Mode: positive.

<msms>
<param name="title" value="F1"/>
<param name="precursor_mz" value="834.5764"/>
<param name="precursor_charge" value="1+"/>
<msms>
  <pt Mz="227.2001" relInt="100.0" annotation="C14H27O2+"/>
  <pt Mz="133.0856" relInt="12.0" annotation="C6H13O3+"/>
</msms>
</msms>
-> [M+NH4]+ of C40H80O16; a weak lead is CCCCCCCCCCCC(=O)OCCOCCOCCOCCOCCOCCOCCOCCOCCOCCOCCOCCOCCOCCO or something close to it. (p = 0.51). tR 899 s.
Ranked candidates for C40H80O16 [M+NH4]+: 51% CCCCCCCCCCCC(=O)OCCOCCOCCOCCOCCOCCOCCOCCOCCOCCOCCOCCOCCOCCO; 49% not listed

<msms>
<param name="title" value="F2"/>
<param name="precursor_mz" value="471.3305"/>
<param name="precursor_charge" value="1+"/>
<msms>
  <pt Mz="133.0856" relInt="100.0"/>
  <pt Mz="121.0646" relInt="89.0" annotation="C8H9O+"/>
  <pt Mz="165.0906" relInt="81.5" annotation="C10H13O2+"/>
  <pt Mz="277.2156" relInt="77.5" annotation="C18H29O2+"/>
  <pt Mz="233.1895" relInt="61.9" annotation="C16H25O+"/>
  <pt Mz="147.0800" relInt="23.7" annotation="C10H11O+"/>
  <pt Mz="209.1166" relInt="23.4" annotation="C12H17O3+"/>
  <pt Mz="177.1117" relInt="18.7"/>
  <pt Mz="359.2054" relInt="16.3" annotation="C18H31O7+"/>
  <pt Mz="271.1530" relInt="5.6" annotation="C14H23O5+"/>
  <pt Mz="149.0955" relInt="5.3" annotation="C10H13O+"/>
  <pt Mz="315.1792" relInt="5.1" annotation="C16H27O6+"/>
  <pt Mz="93.0698" relInt="3.5"/>
  <pt Mz="191.1062" relInt="3.4"/>
  <pt Mz="134.9815" relInt="3.3"/>
  <pt Mz="163.1114" relInt="3.1"/>
</msms>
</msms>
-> Tentatively CC(C)(C)CC(C)(C)c1ccc(OCCOCCOCCOCCOCCOCCO)cc1 (C26H46O7, [M+H]+). Likely class: Benzene and substituted derivatives. (p = 0.67). tR 902 s.
Ranked candidates for C26H46O7 [M+H]+: 67% CC(C)(C)CC(C)(C)c1ccc(OCCOCCOCCOCCOCCOCCO)cc1; 33% not listed

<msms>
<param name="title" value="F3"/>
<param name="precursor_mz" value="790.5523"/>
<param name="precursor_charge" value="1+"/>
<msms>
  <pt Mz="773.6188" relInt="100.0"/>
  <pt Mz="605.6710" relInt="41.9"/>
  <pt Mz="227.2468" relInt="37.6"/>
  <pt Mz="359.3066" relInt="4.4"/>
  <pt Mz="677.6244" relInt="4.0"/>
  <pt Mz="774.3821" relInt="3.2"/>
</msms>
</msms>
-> Best ion formula, uncertain: C38H80NO15+. This scan alone may not settle the call. Much of the strong signal is not assigned to this ion. tR 903 s.

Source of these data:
Organism or sample type: Homo sapiens
Mass spectrometer: LTQ Orbitrap Velos
Study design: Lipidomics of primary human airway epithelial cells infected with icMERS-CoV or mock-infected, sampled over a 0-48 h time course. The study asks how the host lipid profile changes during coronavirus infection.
Time: 0 h
Material: primary human airway epithelial cells
Method: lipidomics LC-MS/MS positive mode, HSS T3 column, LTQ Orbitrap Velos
Treatment: mock infection
Study: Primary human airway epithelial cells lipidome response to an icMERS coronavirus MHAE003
